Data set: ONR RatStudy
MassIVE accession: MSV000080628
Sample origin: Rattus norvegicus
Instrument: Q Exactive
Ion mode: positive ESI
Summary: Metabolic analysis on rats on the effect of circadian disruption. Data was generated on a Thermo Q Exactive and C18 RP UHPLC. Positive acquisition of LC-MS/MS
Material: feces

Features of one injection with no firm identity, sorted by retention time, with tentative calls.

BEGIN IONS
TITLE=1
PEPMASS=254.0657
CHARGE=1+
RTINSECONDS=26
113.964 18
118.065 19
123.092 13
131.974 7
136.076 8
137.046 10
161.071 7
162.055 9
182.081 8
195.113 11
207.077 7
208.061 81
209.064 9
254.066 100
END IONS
Ion C11H12NO6+, likely [M+H]+ of C11H11NO6; structure open. Confidence 0.82.
Assigned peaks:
254.066 precursor
208.061 C10H10NO4+
182.081 C9H12NO3+
162.055 C9H8NO2+
136.076 C8H10NO+
118.065 C8H8N+

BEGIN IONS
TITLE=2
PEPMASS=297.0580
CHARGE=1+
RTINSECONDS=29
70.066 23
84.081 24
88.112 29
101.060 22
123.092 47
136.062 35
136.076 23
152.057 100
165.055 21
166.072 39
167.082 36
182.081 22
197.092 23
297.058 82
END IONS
Low-mass fragments fit 88.112 C5H14N+, 84.081 C5H10N+, 70.066 C4H8N+. Often a marker: 84.081 (lysine or pipecolate immonium), 70.066 (proline immonium); isomers are possible. Formula: undetermined. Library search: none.

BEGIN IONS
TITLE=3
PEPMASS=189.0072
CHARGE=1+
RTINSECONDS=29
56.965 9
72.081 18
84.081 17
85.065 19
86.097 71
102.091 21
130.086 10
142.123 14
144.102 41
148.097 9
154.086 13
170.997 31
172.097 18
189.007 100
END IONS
Mass differences fit H2O to 170.997, C5H8O4 to 56.965. Formula: undetermined. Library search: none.

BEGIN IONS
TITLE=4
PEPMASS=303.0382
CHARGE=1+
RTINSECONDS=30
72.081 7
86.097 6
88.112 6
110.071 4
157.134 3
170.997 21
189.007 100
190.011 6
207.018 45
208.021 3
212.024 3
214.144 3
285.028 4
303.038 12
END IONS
Mass differences fit C5H8O4 to 170.997. Ranked ion formulas (unconfirmed): C10H12N2O7P+ (score 0.77, explains 74%); C11H12ClN2O6+ (score 0.17, explains 74%). The first would be C10H11N2O7P as [M+H]+. Assuming C10H12N2O7P+: assigned ions: 207.018 C5H8N2O5P+, 189.007 C5H6N2O4P+, 170.997 C5H4N2O3P+. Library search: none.

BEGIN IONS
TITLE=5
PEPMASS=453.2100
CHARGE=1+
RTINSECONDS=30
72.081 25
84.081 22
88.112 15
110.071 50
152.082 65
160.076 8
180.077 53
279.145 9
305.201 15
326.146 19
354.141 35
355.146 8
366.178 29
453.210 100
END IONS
Low-mass fragments fit 88.112 C5H14N+, 84.081 C5H10N+, 72.081 C4H10N+. Often a marker: 84.081 (lysine or pipecolate immonium); isomers are possible. Formula: undetermined. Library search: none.

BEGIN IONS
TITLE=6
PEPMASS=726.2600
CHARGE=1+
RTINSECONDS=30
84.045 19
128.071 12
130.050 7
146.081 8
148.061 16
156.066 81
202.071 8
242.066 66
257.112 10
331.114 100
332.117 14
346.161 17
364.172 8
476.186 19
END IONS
Low-mass fragments fit 146.081 C6H12NO3+, 130.050 C5H8NO3+, 84.045 C4H6NO+. Often a marker: 84.045 (glutamate or glutamine fragment); isomers are possible. Ranked ion formulas (unconfirmed): C33H44NO17+ (score 0.48, explains 94%). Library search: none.

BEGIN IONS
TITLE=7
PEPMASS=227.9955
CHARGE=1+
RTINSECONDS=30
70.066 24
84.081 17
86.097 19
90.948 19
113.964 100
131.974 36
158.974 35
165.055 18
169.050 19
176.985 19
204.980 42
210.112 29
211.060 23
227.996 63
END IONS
Likely iron adduct ion: FeC7H10NO4+. Confidence 0.68.

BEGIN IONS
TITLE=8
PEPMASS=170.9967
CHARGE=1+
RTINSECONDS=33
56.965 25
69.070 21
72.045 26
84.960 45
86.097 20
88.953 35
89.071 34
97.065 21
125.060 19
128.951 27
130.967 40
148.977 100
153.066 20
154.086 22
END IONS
Mass differences fit C3H6 to 128.951. Formula: undetermined. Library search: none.

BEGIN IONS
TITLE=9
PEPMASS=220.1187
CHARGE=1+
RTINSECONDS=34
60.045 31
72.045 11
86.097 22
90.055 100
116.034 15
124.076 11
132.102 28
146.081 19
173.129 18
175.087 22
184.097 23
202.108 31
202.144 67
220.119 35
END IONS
Likely pantothenic acid, CC(C)(CO)C(O)C(=O)NCCC(=O)O (C9H17NO5, [M+H]+). Confidence 0.81.
Assigned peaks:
220.119 precursor
202.108 C9H16NO4+
184.097 C9H14NO3+
146.081 C6H12NO3+ (piece *NC(=O)C(O)C(C)(C)CO)
132.102 C6H14NO2+
124.076 C7H10NO+
116.034 C4H6NO3+ (piece *C(=O)NCCC(=O)O)
90.055 C3H8NO2+
86.097 C5H12N+
72.045 C3H6NO+
60.045 C2H6NO+
Chance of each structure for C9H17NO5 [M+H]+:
pantothenic acid, CC(C)(CO)C(O)C(=O)NCCC(=O)O, p=0.81
none of these, p=0.19

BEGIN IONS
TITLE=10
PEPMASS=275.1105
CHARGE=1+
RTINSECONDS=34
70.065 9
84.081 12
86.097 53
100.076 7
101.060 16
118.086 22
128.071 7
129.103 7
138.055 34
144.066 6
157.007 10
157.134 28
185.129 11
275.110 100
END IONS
Low-mass fragments fit 144.066 C6H10NO3+, 118.086 C5H12NO2+, 86.097 C5H12N+, 84.081 C5H10N+, 70.065 C4H8N+. Often a marker: 86.097 (leucine or isoleucine immonium), 84.081 (lysine or pipecolate immonium), 70.065 (proline immonium); isomers are possible. Formula: undetermined. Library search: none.

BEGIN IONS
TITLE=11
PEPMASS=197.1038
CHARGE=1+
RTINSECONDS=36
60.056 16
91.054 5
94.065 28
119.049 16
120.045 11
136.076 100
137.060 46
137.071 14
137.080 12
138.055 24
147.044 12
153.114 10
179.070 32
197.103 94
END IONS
Ion C8H13N4O2+, likely [M+H]+ of C8H12N4O2; structure open.

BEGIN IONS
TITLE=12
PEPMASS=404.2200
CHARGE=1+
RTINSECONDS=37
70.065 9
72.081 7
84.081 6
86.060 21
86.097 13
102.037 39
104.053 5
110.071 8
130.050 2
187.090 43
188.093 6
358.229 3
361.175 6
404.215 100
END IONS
Low-mass fragments fit 130.050 C5H8NO3+, 86.097 C5H12N+, 86.060 C4H8NO+, 84.081 C5H10N+, 72.081 C4H10N+, 70.065 C4H8N+. Often a marker: 86.097 (leucine or isoleucine immonium), 70.065 (proline immonium); isomers are possible. Formula: undetermined. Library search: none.

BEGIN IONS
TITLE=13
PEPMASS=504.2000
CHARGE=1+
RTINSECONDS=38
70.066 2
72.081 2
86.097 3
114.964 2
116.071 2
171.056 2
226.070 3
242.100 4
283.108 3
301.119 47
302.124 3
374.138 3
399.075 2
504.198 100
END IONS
Mass differences fit C8H13NO5 to 301.119. Low-mass fragments fit 86.097 C5H12N+. Ranked ion formulas (unconfirmed): C27H31NNaO7+ (score 0.32, explains 81%). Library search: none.

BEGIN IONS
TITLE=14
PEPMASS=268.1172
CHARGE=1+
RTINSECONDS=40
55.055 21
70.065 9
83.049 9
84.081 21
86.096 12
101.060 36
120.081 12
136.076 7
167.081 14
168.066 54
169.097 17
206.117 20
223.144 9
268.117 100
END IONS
Best ion formula, uncertain: C13H18NO5+. A better scan would help confirm this. Confidence 0.78.
Assigned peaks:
268.117 precursor
206.117 C12H16NO2+
168.066 C8H10NO3+
136.076 C8H10NO+
120.081 C8H10N+
101.060 C5H9O2+
86.096 C5H12N+
84.081 C5H10N+
83.049 C5H7O+
70.065 C4H8N+
55.055 C4H7+

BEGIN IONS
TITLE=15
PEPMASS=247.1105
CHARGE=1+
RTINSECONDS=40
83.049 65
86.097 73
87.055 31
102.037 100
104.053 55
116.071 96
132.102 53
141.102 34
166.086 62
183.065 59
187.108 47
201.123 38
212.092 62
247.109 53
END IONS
Likely Methionylproline, CSCCC(N)C(=O)N1CCCC1C(=O)O or a close isomer (C10H18N2O3S, [M+H]+). Likely class: Carboxylic acids and derivatives. Confidence 0.70.
Assigned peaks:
247.109 precursor
201.123 C9H17N2O3+
187.108 C8H15N2O3+
166.086 C9H12NO2+
141.102 C7H13N2O+
132.102 C6H14NO2+
116.071 C5H10NO2+
104.053 C4H10NS+
102.037 C4H8NS+
87.055 C3H7N2O+
86.097 C5H12N+
83.049 C5H7O+
Chance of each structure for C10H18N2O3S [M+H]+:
Methionylproline, CSCCC(N)C(=O)N1CCCC1C(=O)O, p=0.70
none of these, p=0.30

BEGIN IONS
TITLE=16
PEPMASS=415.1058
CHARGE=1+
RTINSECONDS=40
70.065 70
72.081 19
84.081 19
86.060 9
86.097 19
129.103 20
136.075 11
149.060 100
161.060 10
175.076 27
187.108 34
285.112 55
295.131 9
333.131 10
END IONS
Low-mass fragments fit 86.097 C5H12N+, 86.060 C4H8NO+, 84.081 C5H10N+, 72.081 C4H10N+, 70.065 C4H8N+. Often a marker: 86.097 (leucine or isoleucine immonium), 84.081 (lysine or pipecolate immonium), 70.065 (proline immonium); isomers are possible. Formula: undetermined. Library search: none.

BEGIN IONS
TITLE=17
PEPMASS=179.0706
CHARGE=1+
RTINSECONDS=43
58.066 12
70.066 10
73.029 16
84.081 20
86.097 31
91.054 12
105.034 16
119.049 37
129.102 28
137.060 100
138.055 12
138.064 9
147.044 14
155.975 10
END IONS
Mass differences fit CH4O to 147.044, C2H2O to 137.060, C2H4O2 to 119.049. Low-mass fragments fit 91.054 C7H7+, 73.029 C3H5O2+, 70.066 C4H8N+, 58.066 C3H8N+. Formula: undetermined. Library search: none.

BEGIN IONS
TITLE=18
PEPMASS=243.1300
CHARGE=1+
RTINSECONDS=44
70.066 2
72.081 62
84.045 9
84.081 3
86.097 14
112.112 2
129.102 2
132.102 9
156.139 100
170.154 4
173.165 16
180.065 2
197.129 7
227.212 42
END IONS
Low-mass fragments fit 86.097 C5H12N+, 72.081 C4H10N+. Formula: undetermined. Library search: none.

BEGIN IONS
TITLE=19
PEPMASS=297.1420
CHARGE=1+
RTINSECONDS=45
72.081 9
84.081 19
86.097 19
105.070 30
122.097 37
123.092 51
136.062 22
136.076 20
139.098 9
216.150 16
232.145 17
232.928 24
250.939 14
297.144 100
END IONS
Low-mass fragments fit 123.092 C7H11N2+, 122.097 C8H12N+, 105.070 C8H9+, 86.097 C5H12N+, 84.081 C5H10N+, 72.081 C4H10N+. Often a marker: 86.097 (leucine or isoleucine immonium), 84.081 (lysine or pipecolate immonium); isomers are possible. Formula: undetermined. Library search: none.

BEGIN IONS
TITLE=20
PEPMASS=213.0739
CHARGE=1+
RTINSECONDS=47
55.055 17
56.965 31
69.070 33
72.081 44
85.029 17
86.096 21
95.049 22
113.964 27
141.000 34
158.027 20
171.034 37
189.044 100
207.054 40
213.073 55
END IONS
Low-mass fragments fit 85.029 C4H5O2+, 69.070 C5H9+, 55.055 C4H7+. Formula: undetermined. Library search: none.

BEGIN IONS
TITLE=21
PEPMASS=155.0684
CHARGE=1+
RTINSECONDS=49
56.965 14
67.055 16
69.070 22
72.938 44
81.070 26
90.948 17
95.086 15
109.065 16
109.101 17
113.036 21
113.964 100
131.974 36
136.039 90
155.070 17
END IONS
Best ion formula, uncertain: C6H12NaO3+. The call may need more than this one scan. Much of the strong signal is not assigned to this ion.

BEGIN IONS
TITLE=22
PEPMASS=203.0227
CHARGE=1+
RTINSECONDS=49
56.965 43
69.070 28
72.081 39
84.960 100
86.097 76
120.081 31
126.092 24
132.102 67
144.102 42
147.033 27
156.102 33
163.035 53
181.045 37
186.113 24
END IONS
Mass differences fit C6H10O4 to 56.965. Formula: undetermined. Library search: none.

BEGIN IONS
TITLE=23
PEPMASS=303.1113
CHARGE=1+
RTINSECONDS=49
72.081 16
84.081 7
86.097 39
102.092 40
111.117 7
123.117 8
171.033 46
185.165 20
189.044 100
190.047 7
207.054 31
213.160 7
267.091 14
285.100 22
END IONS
Mass differences fit H2O to 285.100, 2 H2O to 267.091. Low-mass fragments fit 123.117 C9H15+, 111.117 C8H15+, 86.097 C5H12N+, 84.081 C5H10N+, 72.081 C4H10N+. Often a marker: 86.097 (leucine or isoleucine immonium); isomers are possible. Ranked ion formulas (unconfirmed): C11H19N4O4S+ (score 0.08, explains 84%). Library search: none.

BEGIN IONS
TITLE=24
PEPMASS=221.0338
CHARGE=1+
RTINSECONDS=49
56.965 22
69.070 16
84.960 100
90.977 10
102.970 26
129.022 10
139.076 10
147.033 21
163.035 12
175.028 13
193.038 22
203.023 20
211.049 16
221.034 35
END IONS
Likely calcium adduct ion: CaC6H13O6+. Confidence 0.70.

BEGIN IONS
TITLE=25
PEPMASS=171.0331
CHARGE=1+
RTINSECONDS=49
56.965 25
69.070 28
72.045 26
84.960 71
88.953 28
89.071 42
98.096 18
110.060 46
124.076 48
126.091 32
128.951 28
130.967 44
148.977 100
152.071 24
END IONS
Formula: undetermined. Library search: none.

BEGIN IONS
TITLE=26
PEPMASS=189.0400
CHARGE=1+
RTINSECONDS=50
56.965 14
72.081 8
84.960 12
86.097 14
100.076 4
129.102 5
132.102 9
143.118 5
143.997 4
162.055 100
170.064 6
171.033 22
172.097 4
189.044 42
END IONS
Formula: undetermined. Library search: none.

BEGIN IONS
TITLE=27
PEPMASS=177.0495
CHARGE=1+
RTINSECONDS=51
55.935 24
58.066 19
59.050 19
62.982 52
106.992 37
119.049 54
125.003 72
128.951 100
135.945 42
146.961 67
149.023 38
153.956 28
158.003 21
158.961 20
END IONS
Formula: undetermined. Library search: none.

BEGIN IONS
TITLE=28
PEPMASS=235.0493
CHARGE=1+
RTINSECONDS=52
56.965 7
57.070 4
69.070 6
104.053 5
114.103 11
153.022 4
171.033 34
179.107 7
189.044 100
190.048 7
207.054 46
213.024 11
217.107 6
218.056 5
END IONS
Mass differences fit CO to 207.054, CH2O2 to 189.044, CH2O2 + H2O to 171.033. Low-mass fragments fit 69.070 C5H9+. Ranked ion formulas (unconfirmed): C6H11N4O4S+ (score 0.33, explains 53%). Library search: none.

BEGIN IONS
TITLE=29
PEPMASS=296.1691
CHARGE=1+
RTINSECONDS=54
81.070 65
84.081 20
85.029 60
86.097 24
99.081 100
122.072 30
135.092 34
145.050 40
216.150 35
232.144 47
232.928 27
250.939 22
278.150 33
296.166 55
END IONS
Low-mass fragments fit 86.097 C5H12N+, 85.029 C4H5O2+, 84.081 C5H10N+, 81.070 C6H9+. Often a marker: 86.097 (leucine or isoleucine immonium), 84.081 (lysine or pipecolate immonium); isomers are possible. Ranked ion formulas (unconfirmed): C16H26NO2S+ (score 0.15, explains 56%). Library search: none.
